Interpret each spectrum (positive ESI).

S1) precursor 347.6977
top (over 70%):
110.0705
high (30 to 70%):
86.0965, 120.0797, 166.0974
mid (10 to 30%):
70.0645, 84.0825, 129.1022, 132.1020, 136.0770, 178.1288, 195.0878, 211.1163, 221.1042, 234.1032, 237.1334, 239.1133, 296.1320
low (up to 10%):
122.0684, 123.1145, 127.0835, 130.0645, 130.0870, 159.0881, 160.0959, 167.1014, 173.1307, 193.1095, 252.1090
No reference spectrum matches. No formula scored well. By mass alone: 132.1020 C6H14NO2+, 130.0645 C9H8N+, 110.0705 C5H8N3+, 86.0965 C5H12N+, 70.0645 C4H8N+. Possible markers: 110.0705 (histidine immonium), 86.0965 (leucine or isoleucine immonium). Elutes at 3.4 min.

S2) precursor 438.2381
top (over 70%):
120.0797
high (30 to 70%):
86.0965 [C5H12N+], 215.1381 [C10H19N2O3+]
mid (10 to 30%):
110.0711 [C5H8N3+], 129.1019, 136.0762, 147.0423 [C7H5N3O+•], 147.1126 [C6H15N2O2+], 159.0871, 183.1477 [C10H19N2O+], 201.1233 [C9H17N2O3+], 279.1698 [C15H23N2O3+]
low (up to 10%):
70.0667, 84.0834, 121.0824, 131.0809 [C5H11N2O2+], 141.0658 [C6H9N2O2+], 173.1281 [C8H17N2O2+], 187.1431 [C9H19N2O2+], 199.1813, 204.1015 [C12H14NO2+], 213.0871 [C9H13N2O4+], 216.1389, 217.0834, 221.1290, 233.1605, 244.1619, 287.1367 [C16H19N2O3+]
[M+H]+ of C25H31N3O4; best candidate, uncertain: Dicoumaroyl Spermidine, O=C(C=Cc1ccc(O)cc1)NCCCCNCCCNC(=O)C=Cc1ccc(O)cc1. A better scan would help confirm this. Elutes at 3.4 min.
Possible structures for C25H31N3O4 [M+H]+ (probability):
- Dicoumaroyl Spermidine, O=C(C=Cc1ccc(O)cc1)NCCCCNCCCNC(=O)C=Cc1ccc(O)cc1 50%
- none of these 50%

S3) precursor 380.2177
top (over 70%):
120.0803
high (30 to 70%):
187.1435 [C9H19N2O2+], 221.1276 [C12H17N2O2+]
mid (10 to 30%):
86.0966 [C5H12N+], 101.0707 [C4H9N2O+], 176.1060 [C11H14NO+]
low (up to 10%):
84.0423, 103.0529, 110.0713 [C5H8N3+], 121.0840, 129.1022, 130.0650 [C9H8N+], 130.0871, 132.0811 [C9H10N+], 136.0742, 142.1227 [C8H16NO+], 143.1129, 147.1147, 155.0797, 158.0951 [C11H12N+], 159.0909 [C10H11N2+], 160.1149, 170.0576, 177.1024 [C10H13N2O+], 188.1452, 195.0867, 222.1325, 279.1698 [C15H23N2O3+]
[M+H]+ of C19H29N3O5; a weak lead is Thr-Leu-Phe, CC(C)CC(NC(=O)C(N)C(C)O)C(=O)NC(Cc1ccccc1)C(=O)O or something close to it. Elutes at 3.5 min.
Possible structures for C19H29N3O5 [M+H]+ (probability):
- Thr-Leu-Phe, CC(C)CC(NC(=O)C(N)C(C)O)C(=O)NC(Cc1ccccc1)C(=O)O 9%
- Thr-Phe-Leu, CC(C)CC(NC(=O)C(Cc1ccccc1)NC(=O)C(N)C(C)O)C(=O)O 6%
- Thr-Phe-Ile, CCC(C)C(NC(=O)C(Cc1ccccc1)NC(=O)C(N)C(C)O)C(=O)O 4%
- Thr-Ile-Phe, CCC(C)C(NC(=O)C(N)C(C)O)C(=O)NC(Cc1ccccc1)C(=O)O 4%
- none of these 77%

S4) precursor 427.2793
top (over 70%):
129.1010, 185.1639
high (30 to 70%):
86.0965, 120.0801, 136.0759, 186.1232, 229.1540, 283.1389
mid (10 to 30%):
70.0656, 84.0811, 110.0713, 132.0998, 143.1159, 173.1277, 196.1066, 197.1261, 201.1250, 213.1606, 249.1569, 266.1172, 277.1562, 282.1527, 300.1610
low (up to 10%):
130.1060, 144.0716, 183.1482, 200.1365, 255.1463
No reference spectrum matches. No formula scored well. By mass alone: 136.0759 C8H10NO+, 86.0965 C5H12N+, 84.0811 C5H10N+, 70.0656 C4H8N+. Possible markers: 136.0759 (tyrosine immonium), 86.0965 (leucine or isoleucine immonium), 70.0656 (proline immonium). Elutes at 3.5 min.

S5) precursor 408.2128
top (over 70%):
120.0800, 215.1386 [C10H19N2O3+]
high (30 to 70%):
86.0966 [C5H12N+], 136.0748 [C8H10NO+], 166.0857 [C9H12NO2+], 197.1283 [C10H17N2O2+]
mid (10 to 30%):
84.0442 [C4H6NO+], 102.0554 [C4H8NO2+], 110.0710 [C5H8N3+], 116.0698 [C5H10NO2+], 129.1020, 161.0913 [C6H13N2O3+], 170.1149, 175.1176, 255.1427, 272.1714
low (up to 10%):
70.0662, 121.0813, 129.0659 [C5H9N2O2+], 143.0794, 143.1168 [C7H15N2O+], 147.1140, 158.0925 [C6H12N3O2+], 159.0927, 187.1467 [C14H19+], 198.1331, 201.1206, 249.1601 [C14H21N2O2+]
[M+H]+ of C20H29N3O6; a weak lead is Glu-Leu-Phe, CC(C)CC(NC(=O)C(N)CCC(=O)O)C(=O)NC(Cc1ccccc1)C(=O)O or something close to it. Elutes at 3.5 min.
Possible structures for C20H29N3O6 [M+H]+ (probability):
- Glu-Leu-Phe, CC(C)CC(NC(=O)C(N)CCC(=O)O)C(=O)NC(Cc1ccccc1)C(=O)O 56%
- Glu-Ile-Phe, CCC(C)C(NC(=O)C(N)CCC(=O)O)C(=O)NC(Cc1ccccc1)C(=O)O 9%
- none of these 35%

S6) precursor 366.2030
top (over 70%):
173.1278 [C8H17N2O2+]
high (30 to 70%):
120.0802
mid (10 to 30%):
86.0968 [C5H12N+], 110.0710 [C5H8N3+], 136.0755 [C8H10NO+], 166.0865 [C9H12NO2+], 174.1314, 207.1134
low (up to 10%):
70.0659, 84.0443, 84.0809 [C5H10N+], 121.0830, 128.1070 [C7H14NO+], 129.1050, 130.0649 [C9H8N+], 132.0788, 144.0801 [C10H10N+], 159.0914 [C10H11N2+], 162.0916 [C10H12NO+], 167.0908, 175.1189, 178.1317, 193.0961, 195.0865, 201.1226 [C9H17N2O3+], 207.0863, 208.1130, 279.1674
[M+H]+ of C18H27N3O5; a weak lead is Ser-Leu-Phe, CC(C)CC(NC(=O)C(N)CO)C(=O)NC(Cc1ccccc1)C(=O)O or something close to it. Likely class: Polypeptides. Elutes at 3.5 min.
Possible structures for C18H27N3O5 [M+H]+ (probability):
- Ser-Leu-Phe, CC(C)CC(NC(=O)C(N)CO)C(=O)NC(Cc1ccccc1)C(=O)O 25%
- Ser-Ile-Phe, CCC(C)C(NC(=O)C(N)CO)C(=O)NC(Cc1ccccc1)C(=O)O 7%
- none of these 68%

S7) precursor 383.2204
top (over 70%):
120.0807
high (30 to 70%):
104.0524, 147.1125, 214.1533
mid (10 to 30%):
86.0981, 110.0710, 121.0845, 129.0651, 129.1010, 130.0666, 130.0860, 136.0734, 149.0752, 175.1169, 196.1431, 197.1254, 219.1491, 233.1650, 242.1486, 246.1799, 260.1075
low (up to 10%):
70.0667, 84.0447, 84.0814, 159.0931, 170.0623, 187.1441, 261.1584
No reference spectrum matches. No formula scored well. By mass alone: 147.1125 C6H15N2O2+, 130.0860 C6H12NO2+, 129.0651 C5H9N2O2+, 110.0710 C5H8N3+, 84.0447 C4H6NO+. Possible markers: 110.0710 (histidine immonium). Elutes at 3.5 min.

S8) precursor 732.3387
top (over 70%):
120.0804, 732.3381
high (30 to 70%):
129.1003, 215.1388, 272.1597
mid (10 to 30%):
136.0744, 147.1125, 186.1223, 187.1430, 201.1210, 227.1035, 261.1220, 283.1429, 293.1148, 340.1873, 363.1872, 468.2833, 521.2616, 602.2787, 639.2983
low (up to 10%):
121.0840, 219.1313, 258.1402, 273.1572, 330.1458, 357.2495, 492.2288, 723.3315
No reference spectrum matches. No formula scored well. By mass alone: 147.1125 C6H15N2O2+. Elutes at 3.5 min.

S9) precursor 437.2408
top (over 70%):
120.0803
high (30 to 70%):
143.1174 [C7H15N2O+]
mid (10 to 30%):
70.0654 [C4H8N+], 86.0969 [C5H12N+], 110.0708 [C5H8N3+], 121.0821, 129.1021, 136.0747 [C8H10NO+], 159.0895, 169.1322 [C9H17N2O+], 175.1183 [C6H15N4O2+], 229.1548 [C11H21N2O3+], 428.2623
low (up to 10%):
84.0453, 84.0806 [C5H10N+], 113.0706 [C5H9N2O+], 130.0626, 141.0656 [C6H9N2O2+], 147.0443 [C9H7O2+], 166.0872, 171.1135, 185.1657, 197.1281 [C10H17N2O2+], 215.1344, 227.1029 [C10H15N2O4+], 231.1091, 254.1473, 279.1707 [C15H23N2O3+]
Ion C21H33N4O6+, likely [M+H]+ of C21H32N4O6; structure open. A better scan would help confirm this. Elutes at 3.5 min.

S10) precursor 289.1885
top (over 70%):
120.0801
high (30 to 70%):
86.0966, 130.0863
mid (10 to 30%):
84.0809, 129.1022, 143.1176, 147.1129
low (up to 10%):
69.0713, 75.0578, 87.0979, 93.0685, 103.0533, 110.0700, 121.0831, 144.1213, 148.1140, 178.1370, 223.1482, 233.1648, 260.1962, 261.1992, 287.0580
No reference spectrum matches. No formula scored well. By mass alone: 143.1176 C7H15N2O+, 130.0863 C6H12NO2+, 86.0966 C5H12N+, 84.0809 C5H10N+. Possible markers: 86.0966 (leucine or isoleucine immonium), 84.0809 (lysine or pipecolate immonium). Elutes at 3.5 min.

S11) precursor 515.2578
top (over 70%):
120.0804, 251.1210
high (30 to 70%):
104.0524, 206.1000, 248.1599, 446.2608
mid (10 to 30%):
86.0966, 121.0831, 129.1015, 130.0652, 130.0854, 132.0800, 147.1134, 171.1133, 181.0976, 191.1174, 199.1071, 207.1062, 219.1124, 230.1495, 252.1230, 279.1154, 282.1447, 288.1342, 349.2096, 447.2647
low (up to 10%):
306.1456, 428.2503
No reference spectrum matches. No formula scored well. By mass alone: 132.0800 C9H10N+, 130.0652 C9H8N+, 86.0966 C5H12N+. Elutes at 3.5 min.

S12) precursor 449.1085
top (over 70%):
273.0753 [C15H13O5+]
high (30 to 70%):
153.0177 [C7H5O4+]
mid (10 to 30%):
147.0437 [C9H7O2+], 274.0785
low (up to 10%):
84.0819, 86.0969, 110.0707, 119.0471, 120.0799, 129.1019, 130.0873, 132.0801, 136.0743, 147.1127, 148.0471, 154.0197, 155.0799, 159.0921, 171.0269, 173.1283, 183.1115, 187.1420, 188.0715, 205.0970, 215.1365, 233.1616, 271.0589, 275.0806
Ion formula C21H21O11+; adduct and structure open. Likely class: Flavonoids. A better scan would help confirm this. Elutes at 3.5 min.

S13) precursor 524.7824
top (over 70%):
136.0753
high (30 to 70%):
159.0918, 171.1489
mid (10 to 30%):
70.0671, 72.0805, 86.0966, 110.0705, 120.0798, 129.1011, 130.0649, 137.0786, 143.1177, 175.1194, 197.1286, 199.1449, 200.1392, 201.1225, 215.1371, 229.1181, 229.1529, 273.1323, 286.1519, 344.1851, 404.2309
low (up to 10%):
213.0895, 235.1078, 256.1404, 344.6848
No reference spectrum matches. No formula scored well. By mass alone: 171.1489 C9H19N2O+, 143.1177 C7H15N2O+, 136.0753 C8H10NO+, 130.0649 C9H8N+, 110.0705 C5H8N3+, 86.0966 C5H12N+, 72.0805 C4H10N+. Possible markers: 136.0753 (tyrosine immonium), 110.0705 (histidine immonium), 86.0966 (leucine or isoleucine immonium). Elutes at 3.6 min.

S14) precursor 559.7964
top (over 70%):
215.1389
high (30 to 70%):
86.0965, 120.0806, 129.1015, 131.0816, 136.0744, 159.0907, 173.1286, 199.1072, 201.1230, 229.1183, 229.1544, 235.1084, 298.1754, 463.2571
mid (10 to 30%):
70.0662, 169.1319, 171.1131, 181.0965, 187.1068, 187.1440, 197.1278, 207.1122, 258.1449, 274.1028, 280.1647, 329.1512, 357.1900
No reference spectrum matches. No formula scored well. By mass alone: 159.0907 C10H11N2+, 86.0965 C5H12N+. Possible markers: 159.0907 (tryptophan immonium), 86.0965 (leucine or isoleucine immonium). Elutes at 3.6 min.

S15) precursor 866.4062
top (over 70%):
866.4048 [C41H56N9O12+ precursor]
mid (10 to 30%):
333.1917 [C17H25N4O3+], 376.1522, 491.2579
low (up to 10%):
120.0795, 147.1148, 159.0909 [C10H11N2+], 261.1226 [C14H17N2O3+], 263.1017 [C13H15N2O4+], 263.1392 [C14H19N2O3+], 316.1641 [C17H22N3O3+], 320.1246, 334.1952, 378.1662, 403.1592, 433.1723, 434.1776, 434.2390, 473.2536, 492.2592, 506.2290, 516.2076, 534.2184, 535.2191, 606.2957, 702.2863, 753.3539, 848.3878 [C41H54N9O11+ loss of H2O]
Best ion formula, uncertain: C41H56N9O12+. Elutes at 3.6 min.

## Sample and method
Sample origin: Mus musculus
Instrument: impact
Preparation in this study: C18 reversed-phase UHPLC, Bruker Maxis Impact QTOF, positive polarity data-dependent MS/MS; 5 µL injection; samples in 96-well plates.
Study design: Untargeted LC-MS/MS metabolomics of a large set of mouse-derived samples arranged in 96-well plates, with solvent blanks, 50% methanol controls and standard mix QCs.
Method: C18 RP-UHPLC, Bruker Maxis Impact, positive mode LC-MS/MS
Keywords: GNPS, Metabolomics, mus musculus
MassIVE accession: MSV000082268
